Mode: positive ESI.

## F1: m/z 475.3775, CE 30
59.050 100 C3H7O+
67.939 24
67.942 27
81.070 18 C6H9+
89.060 30
95.086 39 C7H11+
101.060 66 C5H9O2+
107.086 16 C8H11+
109.101 24 C8H13+
117.091 29 C6H13O2+
119.086 18 C9H11+
135.117 21 C10H15+
165.091 35 C10H13O2+
457.368 22 C30H49O3+ loss of H2O
C30H51O4+; most likely C30H50O4 as [M+H]+. No structure assigned. Retention 13.3 min.

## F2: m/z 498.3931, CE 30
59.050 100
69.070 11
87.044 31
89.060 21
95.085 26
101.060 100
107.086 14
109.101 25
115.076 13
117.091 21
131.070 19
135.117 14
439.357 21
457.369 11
Fragments with one fitting formula: 135.117 C10H15+, 117.091 C6H13O2+, 115.076 C6H11O2+, 109.101 C8H13+, 107.086 C8H11+, 101.060 C5H9O2+, 95.085 C7H11+, 89.060 C4H9O2+, 87.044 C4H7O2+, 69.070 C5H9+, 59.050 C3H7O+. Possible markers: 89.060 (polyethylene glycol unit). Retention 13.3 min.

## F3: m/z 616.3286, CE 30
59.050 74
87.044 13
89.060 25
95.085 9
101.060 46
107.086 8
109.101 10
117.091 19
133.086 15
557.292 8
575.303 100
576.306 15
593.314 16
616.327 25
Fragments with one fitting formula: 117.091 C6H13O2+, 109.101 C8H13+, 107.086 C8H11+, 101.060 C5H9O2+, 95.085 C7H11+, 89.060 C4H9O2+, 87.044 C4H7O2+, 59.050 C3H7O+. Possible markers: 89.060 (polyethylene glycol unit). Retention 13.3 min.

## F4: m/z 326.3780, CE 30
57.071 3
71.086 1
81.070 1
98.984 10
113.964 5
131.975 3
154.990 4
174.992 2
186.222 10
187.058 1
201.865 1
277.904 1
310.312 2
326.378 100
Tentative composition C22H48N+. Retention 13.3 min.

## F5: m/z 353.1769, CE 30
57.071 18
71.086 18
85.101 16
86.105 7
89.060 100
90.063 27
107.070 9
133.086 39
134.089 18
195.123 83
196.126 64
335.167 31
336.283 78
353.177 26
Mass differences fit H2O to 335.167. Fragments with one fitting formula: 107.070 C4H11O3+, 89.060 C4H9O2+, 85.101 C6H13+, 71.086 C5H11+, 57.071 C4H9+. Possible markers: 89.060 (polyethylene glycol unit). The spectrum may be mixed. Retention 13.6 min.

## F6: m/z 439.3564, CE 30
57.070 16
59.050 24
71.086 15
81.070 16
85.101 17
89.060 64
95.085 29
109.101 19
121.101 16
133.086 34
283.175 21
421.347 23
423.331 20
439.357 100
Mass differences fit H2O to 421.347. Fragments with one fitting formula: 121.101 C9H13+, 109.101 C8H13+, 95.085 C7H11+, 89.060 C4H9O2+, 85.101 C6H13+, 81.070 C6H9+, 71.086 C5H11+, 59.050 C3H7O+, 57.070 C4H9+. Possible markers: 89.060 (polyethylene glycol unit). Retention 13.8 min.

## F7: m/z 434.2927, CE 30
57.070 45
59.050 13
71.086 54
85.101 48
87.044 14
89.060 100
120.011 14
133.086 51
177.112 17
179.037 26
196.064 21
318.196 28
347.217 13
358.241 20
Fragments with one fitting formula: 89.060 C4H9O2+, 87.044 C4H7O2+, 85.101 C6H13+, 71.086 C5H11+, 59.050 C3H7O+, 57.070 C4H9+. Possible markers: 89.060 (polyethylene glycol unit). Tentative formulas, best first: C22H44NO5S+ 0.28. The spectrum may be mixed. Retention 13.8 min.

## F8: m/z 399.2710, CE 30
57.071 1 C4H9+
89.060 1 C4H9O2+
97.065 1 C6H9O+
109.065 1 C7H9O+
341.265 1 C18H38NaO4+ loss of C2H2O2
399.272 100 C20H40NaO6+ (precursor)
C20H40NaO6+; most likely C20H40O6 as [M+Na]+. No structure assigned. Another ion of the same compound would help confirm this. Retention 14.2 min.

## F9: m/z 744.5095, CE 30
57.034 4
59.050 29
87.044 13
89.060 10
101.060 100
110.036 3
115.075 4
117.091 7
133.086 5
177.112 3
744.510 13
Fragments with one fitting formula: 117.091 C6H13O2+, 101.060 C5H9O2+, 89.060 C4H9O2+, 87.044 C4H7O2+, 59.050 C3H7O+. Tentative formulas, best first: C36H74NO14+ 0.45. Retention 14.2 min.

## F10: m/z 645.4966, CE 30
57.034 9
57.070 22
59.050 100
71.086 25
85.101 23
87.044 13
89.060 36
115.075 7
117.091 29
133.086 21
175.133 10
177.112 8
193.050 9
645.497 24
C32H70NO11+; most likely C32H66O11 as [M+NH4]+. No structure assigned. The selected precursor is its M+1 isotope peak. Retention 14.2 min.

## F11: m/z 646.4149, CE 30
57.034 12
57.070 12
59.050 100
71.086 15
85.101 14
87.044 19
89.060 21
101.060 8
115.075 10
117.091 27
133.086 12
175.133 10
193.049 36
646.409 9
Fragments with one fitting formula: 117.091 C6H13O2+, 115.075 C6H11O2+, 101.060 C5H9O2+, 89.060 C4H9O2+, 87.044 C4H7O2+, 85.101 C6H13+, 71.086 C5H11+, 59.050 C3H7O+, 57.070 C4H9+, 57.034 C3H5O+. Possible markers: 89.060 (polyethylene glycol unit). The spectrum may be mixed. Retention 14.2 min.

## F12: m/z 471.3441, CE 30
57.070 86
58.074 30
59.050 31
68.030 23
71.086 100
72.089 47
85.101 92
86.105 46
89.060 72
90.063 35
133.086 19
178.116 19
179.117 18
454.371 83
Fragments with one fitting formula: 89.060 C4H9O2+, 85.101 C6H13+, 71.086 C5H11+, 59.050 C3H7O+, 57.070 C4H9+. Possible markers: 89.060 (polyethylene glycol unit). The spectrum may be mixed. Retention 14.3 min.

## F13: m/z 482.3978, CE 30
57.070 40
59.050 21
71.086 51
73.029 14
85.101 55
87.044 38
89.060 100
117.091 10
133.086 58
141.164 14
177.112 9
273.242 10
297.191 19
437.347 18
Fragments with one fitting formula: 141.164 C10H21+, 117.091 C6H13O2+, 89.060 C4H9O2+, 87.044 C4H7O2+, 85.101 C6H13+, 73.029 C3H5O2+, 71.086 C5H11+, 59.050 C3H7O+, 57.070 C4H9+. Possible markers: 89.060 (polyethylene glycol unit). The spectrum may be mixed. Retention 14.3 min.

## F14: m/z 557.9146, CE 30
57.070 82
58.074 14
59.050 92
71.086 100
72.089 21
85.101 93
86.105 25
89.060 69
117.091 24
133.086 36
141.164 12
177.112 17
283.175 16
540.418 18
Fragments with one fitting formula: 141.164 C10H21+, 117.091 C6H13O2+, 89.060 C4H9O2+, 85.101 C6H13+, 71.086 C5H11+, 59.050 C3H7O+, 57.070 C4H9+. Possible markers: 89.060 (polyethylene glycol unit). The spectrum may be mixed. Retention 14.3 min.

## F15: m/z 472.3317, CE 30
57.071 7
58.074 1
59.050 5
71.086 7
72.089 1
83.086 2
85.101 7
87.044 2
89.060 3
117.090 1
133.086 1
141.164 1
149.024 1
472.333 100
Fragments with one fitting formula: 141.164 C10H21+, 89.060 C4H9O2+, 87.044 C4H7O2+, 85.101 C6H13+, 83.086 C6H11+, 71.086 C5H11+, 59.050 C3H7O+, 57.071 C4H9+. Possible markers: 89.060 (polyethylene glycol unit). Retention 14.4 min.

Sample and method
Acquired on: Thermo Scientific Q Exactive Plus
